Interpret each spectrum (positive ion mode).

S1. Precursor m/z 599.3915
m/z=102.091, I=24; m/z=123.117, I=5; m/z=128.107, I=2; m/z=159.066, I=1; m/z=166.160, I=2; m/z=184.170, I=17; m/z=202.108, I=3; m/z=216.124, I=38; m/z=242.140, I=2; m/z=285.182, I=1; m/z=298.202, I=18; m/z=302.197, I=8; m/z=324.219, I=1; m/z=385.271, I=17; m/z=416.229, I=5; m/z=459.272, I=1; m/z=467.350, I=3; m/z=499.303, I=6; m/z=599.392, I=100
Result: Formula candidates: C31H55N2O9+ (score 0.10, explains 100%). Small ions: 166.160 C11H20N+, 123.117 C9H15+. Eluted at 260 s.

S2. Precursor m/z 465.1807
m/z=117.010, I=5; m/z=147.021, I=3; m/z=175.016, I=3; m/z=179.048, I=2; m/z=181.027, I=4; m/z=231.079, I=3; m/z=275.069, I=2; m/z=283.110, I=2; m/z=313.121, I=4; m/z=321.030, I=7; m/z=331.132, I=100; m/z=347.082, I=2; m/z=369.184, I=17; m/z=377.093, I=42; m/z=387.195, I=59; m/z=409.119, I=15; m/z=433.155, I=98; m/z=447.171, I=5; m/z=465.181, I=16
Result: Formula candidates: C20H35O8P2+ (score 0.48, explains 100%). Neutral losses: CH4O to 433.155, C4H8 to 409.119. Eluted at 261 s.

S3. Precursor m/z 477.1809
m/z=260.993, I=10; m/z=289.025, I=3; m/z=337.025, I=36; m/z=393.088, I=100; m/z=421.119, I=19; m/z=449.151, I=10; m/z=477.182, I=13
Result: Formula candidates: C21H35O8P2+ (score 0.23, explains 100%). Neutral losses: C4H8 to 421.119. Eluted at 279 s.

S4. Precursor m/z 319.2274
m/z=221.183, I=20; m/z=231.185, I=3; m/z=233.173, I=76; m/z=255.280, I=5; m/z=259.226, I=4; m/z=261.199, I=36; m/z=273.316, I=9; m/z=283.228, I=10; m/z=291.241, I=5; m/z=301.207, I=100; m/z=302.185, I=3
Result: Best ion formula, uncertain: C20H31O3+. Some main peaks are unassigned, so the spectrum may be mixed. Eluted at 288 s.

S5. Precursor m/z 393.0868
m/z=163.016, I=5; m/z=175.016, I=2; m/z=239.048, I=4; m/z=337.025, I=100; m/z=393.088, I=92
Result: Formula candidates: C15H23O8P2+ (score 0.35, explains 100%); C20H19NaO5P+ (score 0.10, explains 100%). Neutral losses: C4H8 to 337.025. Eluted at 291 s.

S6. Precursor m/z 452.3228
m/z=101.096, I=3; m/z=107.070, I=11 (C4H11O3+); m/z=111.044, I=9 (C6H7O2+); m/z=145.123, I=68 (C8H17O2+ (*CCOCCOCCCC)); m/z=155.071, I=66 (C8H11O3+); m/z=157.086, I=21 (C8H13O3+); m/z=163.133, I=100 (C8H19O3+ (*OCCOCCOCCCC)); m/z=173.081, I=13 (C8H13O4+); m/z=199.097, I=2; m/z=201.113, I=3; m/z=217.108, I=37 (C10H17O5+); m/z=255.160, I=30; m/z=261.134, I=13; m/z=273.171, I=5; m/z=317.197, I=52
Result: Likely Bis[2-(2-butoxyethoxy)ethyl] hexandioate, CCCCOCCOCCOC(=O)CCCCC(=O)OCCOCCOCCCC (C22H42O8, [M+NH4]+). Eluted at 293 s.
Structure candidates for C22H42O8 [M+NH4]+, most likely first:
  Bis[2-(2-butoxyethoxy)ethyl] hexandioate, CCCCOCCOCCOC(=O)CCCCC(=O)OCCOCCOCCCC: 72%
  bis[2-[2-(2-methylpropoxy)ethoxy]ethyl] hexanedioate, CC(C)COCCOCCOC(=O)CCCCC(=O)OCCOCCOCC(C)C: 7%
  bis[2-(2-butoxyethoxy)ethyl] 3-methylpentanedioate, CCCCOCCOCCOC(=O)CC(C)CC(=O)OCCOCCOCCCC: 3%
  something else: 18%

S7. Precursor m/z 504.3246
m/z=217.099, I=4 (C10H18O3P+); m/z=319.110, I=6 (C17H20O4P+); m/z=375.173, I=100 (C21H28O4P+); m/z=431.235, I=69 (C25H36O4P+); m/z=447.172, I=3; m/z=448.175, I=3; m/z=487.298, I=21 (C29H44O4P+)
Result: Best ion formula, uncertain: C29H47NO4P+. Eluted at 298 s.
Structure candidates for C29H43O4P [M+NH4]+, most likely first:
  CC(C)(C)c1cc2c(c(C(C)(C)C)c1)OP(=O)(O)Oc1c(cc(C(C)(C)C)cc1C(C)(C)C)C2: 47%
  something else: 53%

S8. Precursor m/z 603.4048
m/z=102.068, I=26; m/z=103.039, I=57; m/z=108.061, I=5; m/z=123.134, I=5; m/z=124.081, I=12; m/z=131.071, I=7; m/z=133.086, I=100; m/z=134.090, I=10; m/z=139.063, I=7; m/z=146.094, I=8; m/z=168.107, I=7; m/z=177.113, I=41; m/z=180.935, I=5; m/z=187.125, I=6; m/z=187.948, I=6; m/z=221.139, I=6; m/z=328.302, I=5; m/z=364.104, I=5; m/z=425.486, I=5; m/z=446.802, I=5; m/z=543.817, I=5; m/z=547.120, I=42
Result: Small ions: 131.071 C6H11O3+, 103.039 C4H7O3+. Eluted at 299 s.

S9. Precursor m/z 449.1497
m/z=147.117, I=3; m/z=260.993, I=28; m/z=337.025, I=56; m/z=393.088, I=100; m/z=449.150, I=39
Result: Formula candidates: C19H31O8P2+ (score 0.26, explains 100%). Neutral losses: C4H8 to 393.088. Eluted at 300 s.

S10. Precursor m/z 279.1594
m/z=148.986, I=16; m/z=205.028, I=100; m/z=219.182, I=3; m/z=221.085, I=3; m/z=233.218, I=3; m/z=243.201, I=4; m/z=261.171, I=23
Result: The ion is C16H23O4+. A better scan would help confirm this. Some main peaks are unassigned, so the spectrum may be mixed. Eluted at 302 s.

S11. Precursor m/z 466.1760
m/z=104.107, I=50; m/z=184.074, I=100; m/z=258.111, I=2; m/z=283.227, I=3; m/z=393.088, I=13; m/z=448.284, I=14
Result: Formula candidates: C19H34NO8P2+ (score 0.09, explains 88%); C15H32NO15+ (score 0.08, explains 82%). Small ions: 104.107 C5H14NO+. Eluted at 302 s.

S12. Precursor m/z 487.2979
m/z=319.110, I=19 (C17H20O4P+); m/z=375.173, I=100 (C21H28O4P+); m/z=431.236, I=15 (C25H36O4P+)
Result: Tentatively CC(C)(C)c1cc2c(c(C(C)(C)C)c1)OP(=O)(O)Oc1c(cc(C(C)(C)C)cc1C(C)(C)C)C2 (C29H43O4P, [M+H]+). Eluted at 308 s.
Structure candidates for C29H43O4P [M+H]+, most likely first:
  CC(C)(C)c1cc2c(c(C(C)(C)C)c1)OP(=O)(O)Oc1c(cc(C(C)(C)C)cc1C(C)(C)C)C2: 54%
  CC(C)(C)c1ccc2c(C(C)(C)C)c1Cc1c(C(C)(C)C)ccc(c1C(C)(C)C)OP(=O)(O)O2: 4%
  COP1(=O)Oc2c(cc(C(C)(C)C)cc2C(C)(C)C)-c2cc(C(C)(C)C)cc(C(C)(C)C)c2O1: 4%
  CC(C)(C)c1cc2c(c(C(C)(C)C)c1)Cc1c(cc(C(C)(C)C)cc1C(C)(C)C)OP(=O)(O)O2: 4%
  something else: 34%

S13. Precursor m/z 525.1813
m/z=147.117, I=5 (C11H15+); m/z=239.047, I=6 (C11H12O4P+); m/z=337.025, I=50 (C11H15O8P2+); m/z=413.056, I=39 (C17H19O8P2+); m/z=469.119, I=100 (C21H27O8P2+); m/z=525.183, I=38 (precursor)
Result: Best ion formula, uncertain: C25H35O8P2+. Eluted at 310 s.
Structure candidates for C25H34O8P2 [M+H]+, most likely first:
  CC(C)(C)c1ccc(OP2(=O)OCC3(COP(=O)(Oc4ccccc4)OC3)CO2)c(C(C)(C)C)c1 (in silico): 13%
  something else: 87%

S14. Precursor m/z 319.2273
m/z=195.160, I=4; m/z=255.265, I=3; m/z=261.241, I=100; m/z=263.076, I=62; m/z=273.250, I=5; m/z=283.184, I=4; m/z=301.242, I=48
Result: The ion is C20H31O3+. A better scan would help confirm this. Some main peaks are unassigned, so the spectrum may be mixed. Eluted at 311 s.

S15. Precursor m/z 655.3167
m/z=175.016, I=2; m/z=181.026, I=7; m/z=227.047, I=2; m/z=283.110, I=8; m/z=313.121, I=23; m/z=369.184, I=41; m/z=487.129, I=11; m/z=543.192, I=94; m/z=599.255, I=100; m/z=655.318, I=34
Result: Formula candidates: C40H44N2NaO5+ (score 0.30, explains 100%). Neutral losses: C4H8 to 599.255. Eluted at 317 s.

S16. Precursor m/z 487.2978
m/z=319.110, I=19 (C17H20O4P+); m/z=375.173, I=100 (C21H28O4P+); m/z=431.236, I=14 (C25H36O4P+)
Result: Tentatively CC(C)(C)c1cc2c(c(C(C)(C)C)c1)OP(=O)(O)Oc1c(cc(C(C)(C)C)cc1C(C)(C)C)C2 (C29H43O4P, [M+H]+). Likely class: Organic phosphoric acids and derivatives. Eluted at 334 s.
Structure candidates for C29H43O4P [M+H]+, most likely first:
  CC(C)(C)c1cc2c(c(C(C)(C)C)c1)OP(=O)(O)Oc1c(cc(C(C)(C)C)cc1C(C)(C)C)C2: 54%
  CC(C)(C)c1ccc2c(C(C)(C)C)c1Cc1c(C(C)(C)C)ccc(c1C(C)(C)C)OP(=O)(O)O2: 4%
  COP1(=O)Oc2c(cc(C(C)(C)C)cc2C(C)(C)C)-c2cc(C(C)(C)C)cc(C(C)(C)C)c2O1: 4%
  CC(C)(C)c1cc2c(c(C(C)(C)C)c1)Cc1c(cc(C(C)(C)C)cc1C(C)(C)C)OP(=O)(O)O2: 4%
  something else: 34%

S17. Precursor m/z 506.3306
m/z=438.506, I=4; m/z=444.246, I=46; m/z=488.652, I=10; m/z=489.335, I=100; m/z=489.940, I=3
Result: Best ion formula, uncertain: C29H47NO4P+. The selected precursor is its M+2 isotope peak. Eluted at 339 s.

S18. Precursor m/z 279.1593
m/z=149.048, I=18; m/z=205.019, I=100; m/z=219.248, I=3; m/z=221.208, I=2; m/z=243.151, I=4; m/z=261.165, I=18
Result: The ion is C16H23O4+. A better scan would help confirm this. Some main peaks are unassigned, so the spectrum may be mixed. Eluted at 343 s.

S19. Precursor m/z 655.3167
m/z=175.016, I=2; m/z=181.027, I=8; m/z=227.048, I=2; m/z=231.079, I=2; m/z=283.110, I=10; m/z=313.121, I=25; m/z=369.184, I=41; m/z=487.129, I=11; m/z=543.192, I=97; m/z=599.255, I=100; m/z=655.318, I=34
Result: Formula candidates: C40H44N2NaO5+ (score 0.30, explains 100%). Neutral losses: C4H8 to 599.255. Eluted at 348 s.

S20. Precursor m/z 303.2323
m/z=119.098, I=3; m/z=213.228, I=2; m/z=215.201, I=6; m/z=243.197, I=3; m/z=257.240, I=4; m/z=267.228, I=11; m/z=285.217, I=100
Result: The ion is C20H31O2+. A better scan would help confirm this. Some main peaks are unassigned, so the spectrum may be mixed. Eluted at 351 s.

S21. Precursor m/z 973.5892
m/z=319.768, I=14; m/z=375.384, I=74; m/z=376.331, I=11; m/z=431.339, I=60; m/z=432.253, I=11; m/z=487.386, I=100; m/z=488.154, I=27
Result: Best ion formula, uncertain: C58H87O8P2+. A better scan would help confirm this. Eluted at 354 s.

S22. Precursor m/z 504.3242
m/z=319.109, I=6 (C17H20O4P+); m/z=375.173, I=100 (C21H28O4P+); m/z=431.235, I=76 (C25H36O4P+); m/z=487.299, I=21 (C29H44O4P+)
Result: Tentatively CC(C)(C)c1cc2c(c(C(C)(C)C)c1)OP(=O)(O)Oc1c(cc(C(C)(C)C)cc1C(C)(C)C)C2 (C29H43O4P, [M+NH4]+). Eluted at 355 s.
Structure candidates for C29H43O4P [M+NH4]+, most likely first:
  CC(C)(C)c1cc2c(c(C(C)(C)C)c1)OP(=O)(O)Oc1c(cc(C(C)(C)C)cc1C(C)(C)C)C2: 62%
  something else: 38%

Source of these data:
Species: Homo sapiens
Instrument: LTQ Velos ETD
Run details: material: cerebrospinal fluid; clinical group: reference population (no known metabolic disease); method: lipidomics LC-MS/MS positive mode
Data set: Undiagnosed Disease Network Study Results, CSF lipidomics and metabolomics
